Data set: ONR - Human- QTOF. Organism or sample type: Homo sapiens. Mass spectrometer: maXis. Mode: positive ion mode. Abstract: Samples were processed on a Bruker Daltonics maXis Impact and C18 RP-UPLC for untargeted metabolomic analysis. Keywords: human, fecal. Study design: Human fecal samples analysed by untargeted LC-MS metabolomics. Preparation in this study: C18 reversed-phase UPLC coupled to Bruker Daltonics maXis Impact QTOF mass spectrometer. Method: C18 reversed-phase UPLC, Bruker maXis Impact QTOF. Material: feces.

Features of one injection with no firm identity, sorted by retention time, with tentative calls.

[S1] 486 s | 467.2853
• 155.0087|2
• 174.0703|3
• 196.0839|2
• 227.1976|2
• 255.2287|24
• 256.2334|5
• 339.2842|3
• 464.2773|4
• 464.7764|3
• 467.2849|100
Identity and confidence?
Best ion formula, uncertain: C23H39N4O6+. The call may need more than this one scan.
Assigned peaks: 155.0087 C5H3N2O4+

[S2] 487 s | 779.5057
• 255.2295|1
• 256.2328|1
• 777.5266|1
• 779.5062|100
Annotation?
Best ion formula, uncertain: C38H76NaO14+. Another ion of the same compound would help confirm this.

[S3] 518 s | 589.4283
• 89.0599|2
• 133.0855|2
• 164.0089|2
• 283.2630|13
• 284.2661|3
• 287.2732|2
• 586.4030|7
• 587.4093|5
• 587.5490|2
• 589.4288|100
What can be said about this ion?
Small ions: 89.0599 C4H9O2+.

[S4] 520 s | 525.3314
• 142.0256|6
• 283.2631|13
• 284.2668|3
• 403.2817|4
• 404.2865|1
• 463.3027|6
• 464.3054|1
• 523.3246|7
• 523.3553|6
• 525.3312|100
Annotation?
Best ion formula, uncertain: C27H51NaO6P+. Another ion of the same compound would help confirm this.

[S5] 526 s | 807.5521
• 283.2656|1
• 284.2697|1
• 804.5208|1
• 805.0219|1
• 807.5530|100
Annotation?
Tentatively CCCCCCCCCCCCCCCC(=O)OCCOCCOCCOCCOCCOCCOCCOCCOCCOCCOCCOCCO or a related isomer (C40H80O14, [M+Na]+). Class: Fatty Acyls. Another ion of the same compound would help confirm this.
Assigned peaks: 283.2656 C18H35O2+; 807.5530 precursor

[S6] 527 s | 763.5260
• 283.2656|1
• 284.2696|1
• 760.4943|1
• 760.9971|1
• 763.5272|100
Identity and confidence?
Composition C38H76NaO13+; not identified further. Another ion of the same compound would help confirm this.
Assigned peaks: 283.2656 C18H35O2+; 763.5272 precursor

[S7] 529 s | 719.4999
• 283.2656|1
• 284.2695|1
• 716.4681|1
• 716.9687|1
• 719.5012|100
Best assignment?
Composition C36H72NaO12+; not identified further. Another ion of the same compound would help confirm this.
Assigned peaks: 283.2656 C18H35O2+

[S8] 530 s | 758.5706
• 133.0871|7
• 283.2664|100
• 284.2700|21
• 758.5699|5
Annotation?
Likely CCCCCCCCCCCCCCCC(=O)OCCOCCOCCOCCOCCOCCOCCOCCOCCOCCOCCO or a close isomer (C38H76O13, [M+NH4]+).
Assigned peaks: 133.0871 C6H13O3+; 283.2664 C18H35O2+; 758.5699 precursor
Possible structures for C38H76O13 [M+NH4]+ (probability): CCCCCCCCCCCCCCCC(=O)OCCOCCOCCOCCOCCOCCOCCOCCOCCOCCOCCO: 0.72; not listed: 0.28
